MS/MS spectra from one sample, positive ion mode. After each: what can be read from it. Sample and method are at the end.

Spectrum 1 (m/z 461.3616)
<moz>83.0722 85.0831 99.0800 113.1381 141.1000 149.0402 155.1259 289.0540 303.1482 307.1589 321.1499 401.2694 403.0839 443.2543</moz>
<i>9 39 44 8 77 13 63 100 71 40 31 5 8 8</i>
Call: Best ion formula, uncertain: C29H49O4+. Another ion of the same compound would help confirm this. Some main peaks are unassigned, so the spectrum may be mixed. Observed at 30.3 min.

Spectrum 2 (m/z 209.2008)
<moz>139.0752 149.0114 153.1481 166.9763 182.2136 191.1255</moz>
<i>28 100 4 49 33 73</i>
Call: The ion is C13H25N2+. This scan alone may not settle the call. Some main peaks are unassigned, so the spectrum may be mixed. Observed at 28.7 min.

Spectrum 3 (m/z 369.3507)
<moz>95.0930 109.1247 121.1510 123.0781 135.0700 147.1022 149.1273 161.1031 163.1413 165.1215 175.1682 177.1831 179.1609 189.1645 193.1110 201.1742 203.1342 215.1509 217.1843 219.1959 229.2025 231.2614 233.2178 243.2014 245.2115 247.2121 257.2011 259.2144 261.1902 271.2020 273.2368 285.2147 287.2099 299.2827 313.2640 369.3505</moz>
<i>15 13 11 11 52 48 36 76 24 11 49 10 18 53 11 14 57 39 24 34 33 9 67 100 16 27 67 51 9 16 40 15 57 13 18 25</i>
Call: The ion is C27H45+. This scan alone may not settle the call. Some main peaks are unassigned, so the spectrum may be mixed. Observed at 30.0 min.

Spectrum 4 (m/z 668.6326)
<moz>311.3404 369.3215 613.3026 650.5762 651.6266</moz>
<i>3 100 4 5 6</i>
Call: Best ion formula, uncertain: C45H82NO2+. This scan alone may not settle the call. Some main peaks are unassigned, so the spectrum may be mixed. Observed at 29.0 min.

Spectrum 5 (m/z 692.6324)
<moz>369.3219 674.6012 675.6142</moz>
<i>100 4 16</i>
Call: Best ion formula, uncertain: C47H82NO2+. This scan alone may not settle the call. Some main peaks are unassigned, so the spectrum may be mixed. Observed at 28.5 min.

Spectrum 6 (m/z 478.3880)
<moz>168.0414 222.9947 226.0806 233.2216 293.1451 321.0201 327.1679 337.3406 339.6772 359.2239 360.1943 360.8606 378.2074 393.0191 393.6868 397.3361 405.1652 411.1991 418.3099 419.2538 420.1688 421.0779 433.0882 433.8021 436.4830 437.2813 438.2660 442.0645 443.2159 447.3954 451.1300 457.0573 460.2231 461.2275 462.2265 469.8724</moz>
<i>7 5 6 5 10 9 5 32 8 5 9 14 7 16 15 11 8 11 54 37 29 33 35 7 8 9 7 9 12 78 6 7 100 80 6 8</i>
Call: Best ion formula, uncertain: C29H52NO4+. Some main peaks are unassigned, so the spectrum may be mixed. Observed at 29.7 min.

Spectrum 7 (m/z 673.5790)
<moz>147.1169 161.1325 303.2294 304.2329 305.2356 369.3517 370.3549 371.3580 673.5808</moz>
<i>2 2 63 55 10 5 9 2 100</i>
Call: Best ion formula, uncertain: C45H76NaO2+. What was isolated is the M+2 isotope of that ion. Observed at 28.4 min.

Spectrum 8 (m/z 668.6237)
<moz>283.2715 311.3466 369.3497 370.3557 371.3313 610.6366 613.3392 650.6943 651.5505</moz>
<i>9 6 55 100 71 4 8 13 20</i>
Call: Best ion formula, uncertain: C45H80NO2+. What was isolated is the M+2 isotope of that ion. Observed at 28.5 min.

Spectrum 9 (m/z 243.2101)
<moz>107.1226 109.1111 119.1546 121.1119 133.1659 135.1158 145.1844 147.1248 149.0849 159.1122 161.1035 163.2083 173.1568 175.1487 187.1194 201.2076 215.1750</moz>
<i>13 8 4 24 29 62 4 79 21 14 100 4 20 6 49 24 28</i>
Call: The ion is C18H27+. This scan alone may not settle the call. Some main peaks are unassigned, so the spectrum may be mixed. Observed at 28.3 min.

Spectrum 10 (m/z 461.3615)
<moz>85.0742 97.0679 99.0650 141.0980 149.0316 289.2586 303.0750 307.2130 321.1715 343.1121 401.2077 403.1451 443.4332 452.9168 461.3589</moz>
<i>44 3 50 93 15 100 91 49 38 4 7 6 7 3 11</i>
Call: Best ion formula, uncertain: C29H49O4+. This scan alone may not settle the call. Some main peaks are unassigned, so the spectrum may be mixed. Observed at 29.5 min.

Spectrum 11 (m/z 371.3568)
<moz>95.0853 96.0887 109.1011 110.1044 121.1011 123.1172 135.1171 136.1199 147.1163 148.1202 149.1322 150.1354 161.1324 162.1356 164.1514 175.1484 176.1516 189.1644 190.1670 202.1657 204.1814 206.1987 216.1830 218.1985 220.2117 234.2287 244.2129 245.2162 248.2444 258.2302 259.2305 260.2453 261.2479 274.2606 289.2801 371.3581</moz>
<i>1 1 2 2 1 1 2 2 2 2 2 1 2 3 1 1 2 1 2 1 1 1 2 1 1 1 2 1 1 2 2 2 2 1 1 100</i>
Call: By mass alone: 161.1324 C12H17+, 149.1322 C11H17+, 147.1163 C11H15+, 135.1171 C10H15+, 123.1172 C9H15+, 121.1011 C9H13+, 109.1011 C8H13+, 95.0853 C7H11+. No formula scored well. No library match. Observed at 29.2 min.

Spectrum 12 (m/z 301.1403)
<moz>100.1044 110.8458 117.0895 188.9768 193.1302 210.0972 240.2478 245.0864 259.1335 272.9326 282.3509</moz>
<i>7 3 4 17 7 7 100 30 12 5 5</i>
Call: The ion is C16H22NaO4+. Another ion of the same compound would help confirm this. Observed at 29.7 min.

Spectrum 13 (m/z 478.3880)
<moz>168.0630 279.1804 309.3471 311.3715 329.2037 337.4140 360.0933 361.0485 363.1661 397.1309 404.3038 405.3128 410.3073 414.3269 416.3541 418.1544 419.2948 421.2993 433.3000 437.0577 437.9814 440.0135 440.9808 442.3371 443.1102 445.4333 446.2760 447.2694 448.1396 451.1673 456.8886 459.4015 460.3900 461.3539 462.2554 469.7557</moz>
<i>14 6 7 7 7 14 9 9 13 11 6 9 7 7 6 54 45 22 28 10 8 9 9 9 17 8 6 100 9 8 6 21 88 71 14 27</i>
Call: Best ion formula, uncertain: C29H52NO4+. This scan alone may not settle the call. Some main peaks are unassigned, so the spectrum may be mixed. Observed at 30.3 min.

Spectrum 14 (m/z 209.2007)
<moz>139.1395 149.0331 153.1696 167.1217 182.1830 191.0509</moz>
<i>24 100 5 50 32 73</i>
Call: The ion is C13H25N2+. This scan alone may not settle the call. Some main peaks are unassigned, so the spectrum may be mixed. Observed at 29.5 min.

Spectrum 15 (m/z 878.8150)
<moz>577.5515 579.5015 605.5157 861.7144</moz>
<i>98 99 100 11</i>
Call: Best ion formula, uncertain: C55H108NO6+. Observed at 28.6 min.

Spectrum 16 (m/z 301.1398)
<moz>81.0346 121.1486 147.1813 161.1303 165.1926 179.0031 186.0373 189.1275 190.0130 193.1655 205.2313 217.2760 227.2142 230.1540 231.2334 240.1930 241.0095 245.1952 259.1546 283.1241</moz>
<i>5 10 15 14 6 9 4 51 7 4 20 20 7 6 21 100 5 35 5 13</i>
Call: The ion is C16H22NaO4+. Another ion of the same compound would help confirm this. Observed at 29.1 min.

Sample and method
MS platform: LTQ Velos ETD
Run type: pooled QC
Method: lipidomics LC-MS/MS positive mode
Study: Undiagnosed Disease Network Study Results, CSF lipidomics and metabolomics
